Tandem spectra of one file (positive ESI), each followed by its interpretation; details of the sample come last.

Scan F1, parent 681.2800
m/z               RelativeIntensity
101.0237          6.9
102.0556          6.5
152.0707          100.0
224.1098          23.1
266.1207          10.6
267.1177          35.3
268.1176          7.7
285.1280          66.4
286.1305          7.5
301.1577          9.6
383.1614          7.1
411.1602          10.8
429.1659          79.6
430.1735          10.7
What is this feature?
By mass alone: 102.0556 C4H8NO2+, 101.0237 C4H5O3+. No formula scored well. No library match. Retention time: 2.4 min.

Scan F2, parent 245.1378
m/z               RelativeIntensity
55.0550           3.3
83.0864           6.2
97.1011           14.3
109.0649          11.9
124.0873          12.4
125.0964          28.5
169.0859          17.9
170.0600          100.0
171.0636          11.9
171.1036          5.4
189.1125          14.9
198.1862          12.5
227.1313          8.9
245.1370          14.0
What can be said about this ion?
Best ion formula, uncertain: C12H21O5+. Retention time: 2.5 min.

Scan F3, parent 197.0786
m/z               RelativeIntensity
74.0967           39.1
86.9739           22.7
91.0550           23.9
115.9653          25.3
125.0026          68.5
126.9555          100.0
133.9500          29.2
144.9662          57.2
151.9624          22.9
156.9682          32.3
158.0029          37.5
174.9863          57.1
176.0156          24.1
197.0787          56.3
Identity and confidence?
Best ion formula, uncertain: C8H14NaO4+. This spectrum alone may not be enough to confirm it. Some main peaks are unassigned, so the spectrum may be mixed. Retention time: 2.8 min.

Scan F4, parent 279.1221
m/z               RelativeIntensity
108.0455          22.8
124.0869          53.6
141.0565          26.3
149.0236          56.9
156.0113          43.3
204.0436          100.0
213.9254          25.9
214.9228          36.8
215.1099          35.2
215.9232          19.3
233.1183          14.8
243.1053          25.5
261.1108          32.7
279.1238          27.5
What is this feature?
Neutral losses: H2O to 261.1108. No formula scored well. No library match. Retention time: 3.2 min.

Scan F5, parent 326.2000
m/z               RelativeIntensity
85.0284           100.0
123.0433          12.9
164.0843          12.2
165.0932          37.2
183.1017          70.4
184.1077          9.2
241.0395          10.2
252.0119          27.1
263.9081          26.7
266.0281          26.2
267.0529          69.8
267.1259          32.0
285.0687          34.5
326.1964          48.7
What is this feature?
Neutral losses: C3H9N to 267.1259. By mass alone: 85.0284 C4H5O2+. No formula scored well. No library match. Retention time: 3.2 min.

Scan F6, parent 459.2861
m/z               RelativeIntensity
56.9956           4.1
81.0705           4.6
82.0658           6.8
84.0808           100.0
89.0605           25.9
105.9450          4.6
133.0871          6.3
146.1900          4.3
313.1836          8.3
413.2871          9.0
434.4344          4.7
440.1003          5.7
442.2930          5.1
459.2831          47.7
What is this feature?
By mass alone: 89.0605 C4H9O2+, 84.0808 C5H10N+, 82.0658 C5H8N+. Commonly read as 89.0605 (polyethylene glycol unit), 84.0808 (lysine or pipecolate immonium), though other structures fit. Ranked ion formulas (unconfirmed): C26H39N2O5+ 0.13. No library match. Retention time: 3.3 min.

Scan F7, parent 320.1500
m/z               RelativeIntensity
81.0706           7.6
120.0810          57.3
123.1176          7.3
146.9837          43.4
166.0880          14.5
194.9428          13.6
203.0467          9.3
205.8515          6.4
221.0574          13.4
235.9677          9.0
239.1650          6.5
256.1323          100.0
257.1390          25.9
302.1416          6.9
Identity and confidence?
By mass alone: 123.1176 C9H15+, 120.0810 C8H10N+, 81.0706 C6H9+. Commonly read as 120.0810 (phenylalanine immonium), though other structures fit. No formula scored well. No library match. Retention time: 3.4 min.

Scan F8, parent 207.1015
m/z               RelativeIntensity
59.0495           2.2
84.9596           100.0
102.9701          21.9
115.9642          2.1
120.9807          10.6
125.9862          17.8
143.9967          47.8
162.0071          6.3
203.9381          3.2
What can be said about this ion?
Probably not a sample metabolite as such: calcium adduct ion, CaC6H19N2O3+. Retention time: 3.4 min.

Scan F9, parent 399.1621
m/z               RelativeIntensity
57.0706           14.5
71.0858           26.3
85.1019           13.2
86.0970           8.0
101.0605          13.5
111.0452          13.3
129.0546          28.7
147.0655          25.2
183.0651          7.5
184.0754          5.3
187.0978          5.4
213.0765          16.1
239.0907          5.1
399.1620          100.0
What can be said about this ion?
By mass alone: 101.0605 C5H9O2+, 86.0970 C5H12N+, 85.1019 C6H13+, 71.0858 C5H11+, 57.0706 C4H9+. No formula scored well. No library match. Retention time: 3.5 min.

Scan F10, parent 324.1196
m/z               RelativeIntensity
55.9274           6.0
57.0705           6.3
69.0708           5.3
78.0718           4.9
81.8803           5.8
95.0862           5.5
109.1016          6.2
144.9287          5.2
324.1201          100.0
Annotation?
Likely formula C17H19NO4 ([M+Na]+, ion C17H19NNaO4+). Likely class: Benzodioxoles. Another ion of the same compound would help confirm this. Retention time: 3.7 min.
Fragment ions: 324.1201 C17H19NNaO4+ precursor; 109.1016 C8H13+; 95.0862 C7H11+; 69.0708 C5H9+; 57.0705 C4H9+

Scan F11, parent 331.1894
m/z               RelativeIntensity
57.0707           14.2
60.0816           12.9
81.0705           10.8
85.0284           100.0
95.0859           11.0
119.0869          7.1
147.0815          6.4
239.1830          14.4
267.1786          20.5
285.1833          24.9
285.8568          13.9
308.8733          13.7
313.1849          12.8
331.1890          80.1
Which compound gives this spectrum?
Best ion formula, uncertain: C20H27O4+. Retention time: 4.0 min.
Fragment ions: 331.1890 C20H27O4+ precursor; 285.1833 C19H25O2+ (loss of CH2O2); 95.0859 C7H11+; 85.0284 C4H5O2+; 81.0705 C6H9+; 57.0707 C4H9+

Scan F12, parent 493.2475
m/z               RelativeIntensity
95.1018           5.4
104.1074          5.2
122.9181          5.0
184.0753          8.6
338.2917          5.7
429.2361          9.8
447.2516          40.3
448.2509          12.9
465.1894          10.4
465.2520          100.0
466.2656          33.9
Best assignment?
Neutral losses: CO to 465.2520. By mass alone: 104.1074 C5H14NO+. No formula scored well. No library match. Retention time: 4.3 min.

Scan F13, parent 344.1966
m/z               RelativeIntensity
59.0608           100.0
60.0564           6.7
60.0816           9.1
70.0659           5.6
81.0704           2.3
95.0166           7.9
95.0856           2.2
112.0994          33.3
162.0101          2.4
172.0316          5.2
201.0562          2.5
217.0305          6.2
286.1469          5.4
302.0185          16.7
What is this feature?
Ranked ion formulas (unconfirmed): C19H26N3O3+ 0.58. If right, neutral C19H25N3O3, [M+H]+. Under C19H26N3O3+: assigned ions: 70.0659 C4H8N+, 60.0816 C3H10N+, 59.0608 C2H7N2+. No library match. Retention time: 4.6 min.

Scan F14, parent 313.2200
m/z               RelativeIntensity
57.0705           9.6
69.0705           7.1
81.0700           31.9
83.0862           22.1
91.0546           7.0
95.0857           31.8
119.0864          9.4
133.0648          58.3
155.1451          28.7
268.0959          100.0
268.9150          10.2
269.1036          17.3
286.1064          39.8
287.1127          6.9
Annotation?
By mass alone: 95.0857 C7H11+, 91.0546 C7H7+, 83.0862 C6H11+, 81.0700 C6H9+, 69.0705 C5H9+, 57.0705 C4H9+. No formula scored well. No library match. Retention time: 4.7 min.

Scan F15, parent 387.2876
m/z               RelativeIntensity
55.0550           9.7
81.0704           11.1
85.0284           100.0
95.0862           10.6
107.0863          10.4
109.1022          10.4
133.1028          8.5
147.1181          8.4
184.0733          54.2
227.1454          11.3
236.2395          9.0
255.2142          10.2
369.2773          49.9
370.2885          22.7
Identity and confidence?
Neutral losses: H2O to 369.2773. By mass alone: 107.0863 C8H11+, 95.0862 C7H11+, 85.0284 C4H5O2+, 81.0704 C6H9+, 55.0550 C4H7+. No formula scored well. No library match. Retention time: 4.9 min.

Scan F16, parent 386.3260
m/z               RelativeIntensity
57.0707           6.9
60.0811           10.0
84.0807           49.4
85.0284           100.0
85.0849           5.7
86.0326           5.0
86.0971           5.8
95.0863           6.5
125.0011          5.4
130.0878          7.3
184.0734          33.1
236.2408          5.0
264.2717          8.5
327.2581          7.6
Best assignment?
By mass alone: 95.0863 C7H11+, 86.0971 C5H12N+, 85.0284 C4H5O2+, 84.0807 C5H10N+, 60.0811 C3H10N+, 57.0707 C4H9+. Commonly read as 85.0284 (the acylcarnitine marker), 84.0807 (lysine or pipecolate immonium), though other structures fit. No formula scored well. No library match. Retention time: 5.0 min.

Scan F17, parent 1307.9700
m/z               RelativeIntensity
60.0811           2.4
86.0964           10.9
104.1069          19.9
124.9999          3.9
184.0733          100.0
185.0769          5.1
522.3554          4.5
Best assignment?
By mass alone: 104.1069 C5H14NO+, 86.0964 C5H12N+. Commonly read as 104.1069 (choline), though other structures fit. No formula scored well. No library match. Retention time: 5.2 min.

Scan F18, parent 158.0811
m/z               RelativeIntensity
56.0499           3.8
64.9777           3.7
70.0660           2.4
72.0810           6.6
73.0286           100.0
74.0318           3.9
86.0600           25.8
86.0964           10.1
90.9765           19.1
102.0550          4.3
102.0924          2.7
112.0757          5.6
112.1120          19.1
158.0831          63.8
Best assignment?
Ranked ion formulas (unconfirmed): C7H12NO3+ 0.88. If right, neutral C7H11NO3, [M+H]+. Under C7H12NO3+: assigned ions: 112.0757 C6H10NO+, 102.0550 C4H8NO2+, 86.0964 C5H12N+, 86.0600 C4H8NO+, 73.0286 C3H5O2+, 72.0810 C4H10N+. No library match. Retention time: 5.8 min.

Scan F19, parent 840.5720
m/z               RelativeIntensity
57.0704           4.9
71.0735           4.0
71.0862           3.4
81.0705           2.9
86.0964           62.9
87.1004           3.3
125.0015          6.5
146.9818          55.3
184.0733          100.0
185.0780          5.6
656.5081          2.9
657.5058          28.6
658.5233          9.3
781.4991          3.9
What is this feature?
Best ion formula, uncertain: C44H84NNaO10P+. Another ion of the same compound would help confirm this. Retention time: 5.8 min.
Fragment ions: 146.9818 C2H5NaO4P+; 86.0964 C5H12N+; 57.0704 C4H9+

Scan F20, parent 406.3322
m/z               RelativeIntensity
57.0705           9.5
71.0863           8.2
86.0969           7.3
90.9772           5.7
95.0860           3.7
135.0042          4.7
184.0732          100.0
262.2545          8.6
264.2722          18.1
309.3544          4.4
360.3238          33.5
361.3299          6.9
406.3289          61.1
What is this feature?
By mass alone: 86.0969 C5H12N+, 71.0863 C5H11+, 57.0705 C4H9+. No formula scored well. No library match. Retention time: 6.2 min.

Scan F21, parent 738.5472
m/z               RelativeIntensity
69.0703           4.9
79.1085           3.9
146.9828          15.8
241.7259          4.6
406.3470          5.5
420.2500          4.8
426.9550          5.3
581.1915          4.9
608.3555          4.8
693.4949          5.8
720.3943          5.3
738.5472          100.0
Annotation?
Ion formula C40H77NNaO9+; adduct and structure open. Another ion of the same compound would help confirm this. Retention time: 6.2 min.

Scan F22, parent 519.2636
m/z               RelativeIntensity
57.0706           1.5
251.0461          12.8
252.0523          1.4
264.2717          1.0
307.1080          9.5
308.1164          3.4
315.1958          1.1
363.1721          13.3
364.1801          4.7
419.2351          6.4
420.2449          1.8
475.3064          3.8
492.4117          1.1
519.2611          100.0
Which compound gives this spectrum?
By mass alone: 57.0706 C4H9+. Ranked ion formulas (unconfirmed): C34H35N2O3+ 0.15. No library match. Retention time: 6.3 min.

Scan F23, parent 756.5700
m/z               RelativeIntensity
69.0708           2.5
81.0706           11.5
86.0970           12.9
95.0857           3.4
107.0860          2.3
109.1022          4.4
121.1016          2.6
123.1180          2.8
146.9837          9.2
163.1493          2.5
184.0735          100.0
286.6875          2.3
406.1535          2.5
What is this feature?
By mass alone: 86.0970 C5H12N+, 81.0706 C6H9+. No formula scored well. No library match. Retention time: 6.3 min.

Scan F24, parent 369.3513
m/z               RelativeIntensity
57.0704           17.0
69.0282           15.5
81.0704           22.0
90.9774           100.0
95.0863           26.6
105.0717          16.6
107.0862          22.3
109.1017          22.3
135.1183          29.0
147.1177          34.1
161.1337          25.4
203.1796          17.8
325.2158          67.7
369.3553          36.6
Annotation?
Best ion formula, uncertain: C27H45+. Retention time: 6.4 min.

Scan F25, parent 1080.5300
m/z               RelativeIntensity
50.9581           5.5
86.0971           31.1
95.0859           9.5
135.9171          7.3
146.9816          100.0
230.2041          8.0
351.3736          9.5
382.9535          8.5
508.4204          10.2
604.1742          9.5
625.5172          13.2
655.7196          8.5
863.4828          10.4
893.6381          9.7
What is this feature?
By mass alone: 95.0859 C7H11+, 86.0971 C5H12N+. Commonly read as 86.0971 (leucine or isoleucine immonium), though other structures fit. No formula scored well. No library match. Retention time: 6.5 min.

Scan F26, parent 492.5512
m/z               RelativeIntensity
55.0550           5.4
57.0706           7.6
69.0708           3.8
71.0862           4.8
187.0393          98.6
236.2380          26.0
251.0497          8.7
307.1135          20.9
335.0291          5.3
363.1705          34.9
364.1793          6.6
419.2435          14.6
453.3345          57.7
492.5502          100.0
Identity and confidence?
By mass alone: 57.0706 C4H9+, 55.0550 C4H7+. No formula scored well. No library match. Retention time: 6.5 min.

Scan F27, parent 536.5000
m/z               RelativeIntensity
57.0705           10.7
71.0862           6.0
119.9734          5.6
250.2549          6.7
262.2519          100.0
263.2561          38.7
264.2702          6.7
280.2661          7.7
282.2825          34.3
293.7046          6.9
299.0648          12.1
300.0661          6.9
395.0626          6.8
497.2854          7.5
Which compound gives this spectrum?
Likely formula C34H65NO3 ([M+H]+, ion C34H66NO3+). A better scan would help confirm this. Retention time: 6.6 min.
Fragment ions: 264.2702 C18H34N+; 262.2519 C18H32N+; 71.0862 C5H11+; 57.0705 C4H9+

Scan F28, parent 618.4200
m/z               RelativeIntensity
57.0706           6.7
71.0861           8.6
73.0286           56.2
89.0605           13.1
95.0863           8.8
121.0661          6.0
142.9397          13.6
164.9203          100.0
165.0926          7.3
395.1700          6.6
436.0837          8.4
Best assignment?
By mass alone: 95.0863 C7H11+, 89.0605 C4H9O2+, 73.0286 C3H5O2+, 71.0861 C5H11+, 57.0706 C4H9+. No formula scored well. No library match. Retention time: 6.7 min.

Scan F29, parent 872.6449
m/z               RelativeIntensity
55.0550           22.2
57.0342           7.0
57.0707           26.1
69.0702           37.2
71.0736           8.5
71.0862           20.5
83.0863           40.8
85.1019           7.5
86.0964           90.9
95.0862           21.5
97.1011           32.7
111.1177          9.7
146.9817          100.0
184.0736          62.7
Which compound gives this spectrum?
By mass alone: 111.1177 C8H15+, 97.1011 C7H13+, 95.0862 C7H11+, 86.0964 C5H12N+, 85.1019 C6H13+, 83.0863 C6H11+, 71.0862 C5H11+, 69.0702 C5H9+, 57.0707 C4H9+, 57.0342 C3H5O+, 55.0550 C4H7+. No formula scored well. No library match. Retention time: 6.8 min.

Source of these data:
Organism or sample type: Homo sapiens
MS platform: Q Exactive
Preparation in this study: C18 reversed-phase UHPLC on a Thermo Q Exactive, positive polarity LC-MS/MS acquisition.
Method: C18 RP-UHPLC, positive mode, Q Exactive
Material: blood plasma
Dataset: ONR HumanStudy
Tags: Sleep
